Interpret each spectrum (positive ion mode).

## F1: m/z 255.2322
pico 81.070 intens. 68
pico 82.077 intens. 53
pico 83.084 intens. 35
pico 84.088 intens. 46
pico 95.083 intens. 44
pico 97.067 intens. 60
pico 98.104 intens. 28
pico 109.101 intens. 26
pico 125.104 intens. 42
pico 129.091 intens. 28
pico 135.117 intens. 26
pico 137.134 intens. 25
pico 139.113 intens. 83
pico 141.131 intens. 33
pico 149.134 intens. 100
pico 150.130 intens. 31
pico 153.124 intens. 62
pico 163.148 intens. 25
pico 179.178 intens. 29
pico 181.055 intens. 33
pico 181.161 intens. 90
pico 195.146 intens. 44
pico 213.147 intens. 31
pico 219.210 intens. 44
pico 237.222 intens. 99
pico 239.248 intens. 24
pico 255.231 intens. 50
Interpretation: Composition C16H31O2+; not identified further. Some main peaks are unassigned, so the spectrum may be mixed. RT 424 s.

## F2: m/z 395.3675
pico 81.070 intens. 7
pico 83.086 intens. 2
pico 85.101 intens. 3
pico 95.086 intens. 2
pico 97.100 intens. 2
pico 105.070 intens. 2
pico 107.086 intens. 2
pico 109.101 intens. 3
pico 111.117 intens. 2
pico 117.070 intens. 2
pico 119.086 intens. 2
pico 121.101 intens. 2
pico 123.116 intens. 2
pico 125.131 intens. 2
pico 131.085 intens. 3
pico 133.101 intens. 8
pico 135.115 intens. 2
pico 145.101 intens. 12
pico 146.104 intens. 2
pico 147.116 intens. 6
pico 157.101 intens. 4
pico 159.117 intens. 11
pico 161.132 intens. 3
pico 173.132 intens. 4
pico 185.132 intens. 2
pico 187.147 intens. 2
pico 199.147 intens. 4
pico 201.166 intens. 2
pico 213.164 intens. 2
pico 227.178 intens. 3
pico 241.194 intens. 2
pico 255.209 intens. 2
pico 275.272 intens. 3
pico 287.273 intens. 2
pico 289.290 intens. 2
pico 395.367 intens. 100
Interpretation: Tentative composition C29H47+. Likely class: Steroids and steroid derivatives. RT 424 s.
Peaks: 81.070: C6H9+ | 83.086: C6H11+ | 85.101: C6H13+ | 95.086: C7H11+ | 97.100: C7H13+ | 105.070: C8H9+ | 107.086: C8H11+ | 109.101: C8H13+ | 111.117: C8H15+ | 117.070: C9H9+ | 119.086: C9H11+ | 121.101: C9H13+ | 131.085: C10H11+ | 133.101: C10H13+ | 145.101: C11H13+ | 157.101: C12H13+ | 159.117: C12H15+ | 161.132: C12H17+ | 173.132: C13H17+ | 185.132: C14H17+ | 199.147: C15H19+ | 213.164: C16H21+ | 227.178: C17H23+ | 241.194: C18H25+ | 255.209: C19H27+ | 275.272: C20H35+ | 287.273: C21H35+ | 289.290: C21H37+ | 395.367: C29H47+ (precursor)
Structure candidates, most likely first: Ikshusterol, CCC(CCC(C)C1CCC2C3C(O)C=C4CC(O)CCC4(C)C3CCC12C)C(C)C as [M+H-2H2O]+ (19%) | Stigmast-4-ene-3,6-diol, CCC(CCC(C)C1CCC2C3CC(O)C4=CC(O)CCC4(C)C3CCC12C)C(C)C as [M+H-2H2O]+ (4%) | CCC(CCC(C)C1CCC2C3C=CC4=CC=CCC4(C)C3CCC12C)C(C)C as [M+H]+ (4%) | none of these (73%)

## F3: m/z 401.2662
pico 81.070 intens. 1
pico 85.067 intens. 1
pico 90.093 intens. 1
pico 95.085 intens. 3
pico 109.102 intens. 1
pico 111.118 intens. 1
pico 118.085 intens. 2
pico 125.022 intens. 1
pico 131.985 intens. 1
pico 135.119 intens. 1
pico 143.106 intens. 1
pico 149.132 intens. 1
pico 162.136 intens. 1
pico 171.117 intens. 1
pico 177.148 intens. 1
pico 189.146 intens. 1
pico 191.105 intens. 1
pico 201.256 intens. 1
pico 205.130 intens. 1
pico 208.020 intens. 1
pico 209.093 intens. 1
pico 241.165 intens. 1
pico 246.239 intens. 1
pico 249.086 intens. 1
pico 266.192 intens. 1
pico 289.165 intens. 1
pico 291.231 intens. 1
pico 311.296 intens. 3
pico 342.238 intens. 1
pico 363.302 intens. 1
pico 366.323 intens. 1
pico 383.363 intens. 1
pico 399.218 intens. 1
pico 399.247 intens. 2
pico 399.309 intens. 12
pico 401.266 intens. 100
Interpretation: Composition C23H38NaO4+; not identified further. Another ion of the same compound would help confirm this. RT 424 s.

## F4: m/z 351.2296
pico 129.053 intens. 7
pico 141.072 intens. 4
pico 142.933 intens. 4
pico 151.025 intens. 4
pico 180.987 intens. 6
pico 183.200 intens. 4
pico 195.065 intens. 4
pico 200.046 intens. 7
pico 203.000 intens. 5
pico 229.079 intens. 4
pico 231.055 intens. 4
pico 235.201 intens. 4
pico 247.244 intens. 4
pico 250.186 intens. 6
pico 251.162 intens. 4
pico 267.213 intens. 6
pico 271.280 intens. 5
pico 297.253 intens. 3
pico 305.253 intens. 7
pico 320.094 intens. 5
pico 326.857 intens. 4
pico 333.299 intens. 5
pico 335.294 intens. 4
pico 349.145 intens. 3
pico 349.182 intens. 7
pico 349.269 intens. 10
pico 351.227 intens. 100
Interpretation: Composition C22H32NaO2+; not identified further. Another ion of the same compound would help confirm this. RT 425 s.

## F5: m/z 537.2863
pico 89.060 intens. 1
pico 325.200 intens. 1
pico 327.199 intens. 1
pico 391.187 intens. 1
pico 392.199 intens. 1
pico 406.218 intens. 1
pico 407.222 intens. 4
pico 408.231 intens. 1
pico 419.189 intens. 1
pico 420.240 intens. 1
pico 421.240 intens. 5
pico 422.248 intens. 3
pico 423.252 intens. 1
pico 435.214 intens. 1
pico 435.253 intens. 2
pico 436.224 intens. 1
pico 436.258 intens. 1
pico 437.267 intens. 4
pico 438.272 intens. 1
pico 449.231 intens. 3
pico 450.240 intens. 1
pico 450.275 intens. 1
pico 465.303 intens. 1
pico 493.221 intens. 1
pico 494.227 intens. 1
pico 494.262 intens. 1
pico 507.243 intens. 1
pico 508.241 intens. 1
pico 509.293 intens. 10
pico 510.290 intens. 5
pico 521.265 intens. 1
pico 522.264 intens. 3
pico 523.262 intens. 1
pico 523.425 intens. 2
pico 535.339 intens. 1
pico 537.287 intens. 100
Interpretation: Likely formula C33H36N4O3 ([M+H]+, ion C33H37N4O3+). RT 427 s.
Peaks: 406.218: C29H28NO+ | 407.222: C27H27N4+ | 408.231: C29H30NO+ | 422.248: C30H32NO+ | 435.253: C29H31N4+ | 449.231: C29H29N4O+ loss of C4H8O2 | 450.240: C29H30N4O+• | 465.303: C31H37N4+ loss of C2O3 | 493.221: C30H29N4O3+ loss of C3H8 | 509.293: C32H37N4O2+ loss of CO | 521.265: C33H35N3O3+• | 522.264: C32H34N4O3+• | 537.287: C33H37N4O3+ (precursor)

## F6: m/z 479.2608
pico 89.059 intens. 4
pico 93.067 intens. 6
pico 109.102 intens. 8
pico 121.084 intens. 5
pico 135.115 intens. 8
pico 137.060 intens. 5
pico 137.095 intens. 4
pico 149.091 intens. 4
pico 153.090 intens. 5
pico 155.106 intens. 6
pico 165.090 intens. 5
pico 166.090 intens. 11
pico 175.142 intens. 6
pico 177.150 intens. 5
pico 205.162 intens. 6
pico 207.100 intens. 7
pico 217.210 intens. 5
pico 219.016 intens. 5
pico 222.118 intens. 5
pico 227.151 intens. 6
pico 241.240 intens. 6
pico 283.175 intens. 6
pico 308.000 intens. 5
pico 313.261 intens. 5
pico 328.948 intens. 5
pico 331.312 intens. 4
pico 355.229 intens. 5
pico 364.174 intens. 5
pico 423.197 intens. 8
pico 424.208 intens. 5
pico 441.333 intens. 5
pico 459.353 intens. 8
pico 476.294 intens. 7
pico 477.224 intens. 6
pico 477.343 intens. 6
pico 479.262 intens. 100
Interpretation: Tentative composition C24H40NaO8+. This scan alone may not settle the call. RT 427 s.

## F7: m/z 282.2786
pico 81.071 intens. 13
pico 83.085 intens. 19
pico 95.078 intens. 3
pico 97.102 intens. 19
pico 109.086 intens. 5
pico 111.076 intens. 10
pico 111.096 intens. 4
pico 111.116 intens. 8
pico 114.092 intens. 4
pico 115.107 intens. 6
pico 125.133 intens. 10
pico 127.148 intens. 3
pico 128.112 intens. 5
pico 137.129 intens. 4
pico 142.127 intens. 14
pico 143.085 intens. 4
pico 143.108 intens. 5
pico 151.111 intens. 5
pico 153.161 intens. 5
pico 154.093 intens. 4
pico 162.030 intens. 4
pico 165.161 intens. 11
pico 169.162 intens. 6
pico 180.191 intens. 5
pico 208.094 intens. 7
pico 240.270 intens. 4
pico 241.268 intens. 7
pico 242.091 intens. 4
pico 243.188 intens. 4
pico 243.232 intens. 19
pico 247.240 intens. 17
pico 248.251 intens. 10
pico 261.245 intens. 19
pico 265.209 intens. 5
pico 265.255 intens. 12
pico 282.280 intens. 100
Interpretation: Composition C18H36NO+; not identified further. RT 427 s.

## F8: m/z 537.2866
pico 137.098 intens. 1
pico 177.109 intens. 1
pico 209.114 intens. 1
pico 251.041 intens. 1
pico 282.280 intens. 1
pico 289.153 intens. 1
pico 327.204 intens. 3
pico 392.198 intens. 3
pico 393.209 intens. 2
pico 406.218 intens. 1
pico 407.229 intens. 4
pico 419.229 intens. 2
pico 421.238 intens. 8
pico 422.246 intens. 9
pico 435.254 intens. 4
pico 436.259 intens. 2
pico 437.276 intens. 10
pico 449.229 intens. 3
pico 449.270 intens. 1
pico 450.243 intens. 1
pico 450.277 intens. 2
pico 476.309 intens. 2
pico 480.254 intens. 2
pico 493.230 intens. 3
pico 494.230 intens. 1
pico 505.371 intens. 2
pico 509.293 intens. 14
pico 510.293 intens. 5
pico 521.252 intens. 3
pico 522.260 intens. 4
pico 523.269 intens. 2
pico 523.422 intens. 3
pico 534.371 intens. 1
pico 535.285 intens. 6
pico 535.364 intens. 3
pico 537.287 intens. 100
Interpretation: Likely formula C33H36N4O3 ([M+H]+, ion C33H37N4O3+). Likely class: Tetrapyrroles and derivatives. RT 428 s.
Peaks: 289.153: C16H21N2O3+ | 392.198: C23H26N3O3+ | 406.218: C29H28NO+ | 421.238: C28H29N4+ | 422.246: C30H32NO+ | 435.254: C29H31N4+ | 449.270: C30H33N4+ loss of C3H4O3 | 450.243: C31H32NO2+ loss of C2H5N3O | 480.254: C32H34NO3+ loss of CH3N3 | 509.293: C32H37N4O2+ loss of CO | 521.252: C32H33N4O3+ loss of CH4 | 522.260: C32H34N4O3+• | 523.269: C32H35N4O3+ loss of CH2 | 537.287: C33H37N4O3+ (precursor)

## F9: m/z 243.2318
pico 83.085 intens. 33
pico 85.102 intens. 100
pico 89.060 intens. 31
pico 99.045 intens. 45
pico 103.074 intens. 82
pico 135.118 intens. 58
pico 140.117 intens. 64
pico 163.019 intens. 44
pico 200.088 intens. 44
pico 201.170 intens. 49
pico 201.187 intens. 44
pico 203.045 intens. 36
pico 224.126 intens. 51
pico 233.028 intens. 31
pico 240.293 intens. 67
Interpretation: Likely formula C15H30O2 ([M+H]+, ion C15H31O2+). RT 428 s.

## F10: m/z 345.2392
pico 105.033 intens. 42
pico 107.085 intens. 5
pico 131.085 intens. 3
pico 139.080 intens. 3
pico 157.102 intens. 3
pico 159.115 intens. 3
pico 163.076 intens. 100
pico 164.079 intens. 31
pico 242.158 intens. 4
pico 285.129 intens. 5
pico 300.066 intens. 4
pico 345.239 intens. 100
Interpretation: Tentative composition C20H34NaO3+. This scan alone may not settle the call. RT 428 s.
Peaks: 105.033: C7H5O+ | 107.085: C8H11+ | 163.076: C10H11O2+ | 345.239: C20H34NaO3+ (precursor)

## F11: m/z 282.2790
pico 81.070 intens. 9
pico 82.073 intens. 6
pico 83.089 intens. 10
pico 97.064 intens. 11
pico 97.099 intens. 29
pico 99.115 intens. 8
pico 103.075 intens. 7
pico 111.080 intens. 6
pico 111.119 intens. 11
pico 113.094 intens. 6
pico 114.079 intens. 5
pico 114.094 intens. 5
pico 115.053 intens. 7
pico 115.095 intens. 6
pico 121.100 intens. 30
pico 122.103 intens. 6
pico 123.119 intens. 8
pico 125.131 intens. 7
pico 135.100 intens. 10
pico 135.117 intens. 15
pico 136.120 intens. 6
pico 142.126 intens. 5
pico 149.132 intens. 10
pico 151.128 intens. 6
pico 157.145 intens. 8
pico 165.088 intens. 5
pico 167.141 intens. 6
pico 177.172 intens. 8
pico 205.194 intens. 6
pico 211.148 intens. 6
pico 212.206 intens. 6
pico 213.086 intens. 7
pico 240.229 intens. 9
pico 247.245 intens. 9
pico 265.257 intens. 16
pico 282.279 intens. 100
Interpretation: Composition C18H36NO+; not identified further. RT 429 s.

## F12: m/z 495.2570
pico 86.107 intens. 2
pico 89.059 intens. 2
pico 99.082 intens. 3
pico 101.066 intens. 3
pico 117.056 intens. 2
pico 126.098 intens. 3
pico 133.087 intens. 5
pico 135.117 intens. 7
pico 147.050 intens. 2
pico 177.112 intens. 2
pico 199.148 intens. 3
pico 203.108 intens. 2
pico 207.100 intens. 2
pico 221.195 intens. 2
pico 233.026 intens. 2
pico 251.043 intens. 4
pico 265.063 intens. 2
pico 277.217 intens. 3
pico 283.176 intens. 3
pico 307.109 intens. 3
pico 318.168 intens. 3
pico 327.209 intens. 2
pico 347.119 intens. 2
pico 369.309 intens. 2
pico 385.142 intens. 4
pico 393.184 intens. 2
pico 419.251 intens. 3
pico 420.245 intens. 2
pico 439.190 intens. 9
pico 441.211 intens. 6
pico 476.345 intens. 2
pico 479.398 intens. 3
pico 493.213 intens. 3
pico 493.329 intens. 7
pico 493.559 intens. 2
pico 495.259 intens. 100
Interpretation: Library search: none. No formula scored well. Fragments with one fitting formula: 135.117 C10H15+, 89.059 C4H9O2+. Possible markers: 89.059 (polyethylene glycol unit). RT 430 s.

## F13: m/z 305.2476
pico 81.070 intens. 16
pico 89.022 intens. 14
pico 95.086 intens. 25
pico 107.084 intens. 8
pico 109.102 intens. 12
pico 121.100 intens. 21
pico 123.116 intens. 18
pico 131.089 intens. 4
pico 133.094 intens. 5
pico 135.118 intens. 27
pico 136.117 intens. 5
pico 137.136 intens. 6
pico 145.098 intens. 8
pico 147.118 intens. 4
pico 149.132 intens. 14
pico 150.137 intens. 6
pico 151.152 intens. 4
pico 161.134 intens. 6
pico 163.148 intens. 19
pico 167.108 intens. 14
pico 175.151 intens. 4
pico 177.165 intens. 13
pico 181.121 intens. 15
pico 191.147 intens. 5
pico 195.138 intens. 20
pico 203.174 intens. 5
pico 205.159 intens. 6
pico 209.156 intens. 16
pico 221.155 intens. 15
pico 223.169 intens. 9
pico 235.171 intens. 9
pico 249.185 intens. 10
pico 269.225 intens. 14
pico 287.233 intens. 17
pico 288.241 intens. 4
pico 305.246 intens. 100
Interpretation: Composition C20H33O2+; not identified further. RT 431 s.

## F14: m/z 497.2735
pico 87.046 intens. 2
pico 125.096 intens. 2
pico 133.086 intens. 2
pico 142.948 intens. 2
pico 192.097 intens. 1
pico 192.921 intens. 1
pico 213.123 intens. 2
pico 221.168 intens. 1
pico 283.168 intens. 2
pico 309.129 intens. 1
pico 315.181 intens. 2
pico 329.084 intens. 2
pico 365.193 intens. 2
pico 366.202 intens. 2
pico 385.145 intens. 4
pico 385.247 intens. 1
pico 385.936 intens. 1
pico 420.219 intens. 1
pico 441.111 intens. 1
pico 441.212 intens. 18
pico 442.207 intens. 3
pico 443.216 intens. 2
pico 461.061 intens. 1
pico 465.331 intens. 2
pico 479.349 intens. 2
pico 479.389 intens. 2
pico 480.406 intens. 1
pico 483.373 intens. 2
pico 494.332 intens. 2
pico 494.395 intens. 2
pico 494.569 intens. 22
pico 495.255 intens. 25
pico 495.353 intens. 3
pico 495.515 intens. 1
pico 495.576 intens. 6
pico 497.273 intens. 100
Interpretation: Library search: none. No formula scored well. Losses from the precursor: C4H8 to 441.212. Fragments with one fitting formula: 133.086 C6H13O3+, 125.096 C8H13O+. RT 431 s.

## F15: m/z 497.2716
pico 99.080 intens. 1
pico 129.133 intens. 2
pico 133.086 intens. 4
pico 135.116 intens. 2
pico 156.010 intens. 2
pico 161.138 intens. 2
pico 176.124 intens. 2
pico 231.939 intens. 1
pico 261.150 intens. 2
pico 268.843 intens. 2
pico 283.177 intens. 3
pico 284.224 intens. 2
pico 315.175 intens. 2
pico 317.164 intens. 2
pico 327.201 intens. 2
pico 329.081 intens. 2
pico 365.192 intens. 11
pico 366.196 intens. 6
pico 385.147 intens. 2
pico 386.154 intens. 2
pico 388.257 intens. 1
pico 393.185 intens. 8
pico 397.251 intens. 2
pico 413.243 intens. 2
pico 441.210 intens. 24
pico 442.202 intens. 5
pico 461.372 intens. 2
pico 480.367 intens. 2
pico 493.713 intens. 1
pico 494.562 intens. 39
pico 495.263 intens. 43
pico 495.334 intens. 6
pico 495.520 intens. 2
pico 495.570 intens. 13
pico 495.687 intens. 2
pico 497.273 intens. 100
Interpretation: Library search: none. No formula scored well. Losses from the precursor: C4H8 to 441.210. Fragments with one fitting formula: 133.086 C6H13O3+. RT 432 s.

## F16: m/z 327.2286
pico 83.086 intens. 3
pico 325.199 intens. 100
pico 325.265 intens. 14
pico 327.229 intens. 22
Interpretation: Composition C20H32NaO2+; not identified further. Another ion of the same compound would help confirm this. Some main peaks are unassigned, so the spectrum may be mixed. RT 432 s.

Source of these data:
Source: Homo sapiens
Mass spectrometer: maXis
Preparation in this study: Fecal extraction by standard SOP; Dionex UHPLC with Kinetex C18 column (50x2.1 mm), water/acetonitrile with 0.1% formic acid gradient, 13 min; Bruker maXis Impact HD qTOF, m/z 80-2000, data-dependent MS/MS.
Sample metadata: material: feces
Dataset: Danone fermentation study
MassIVE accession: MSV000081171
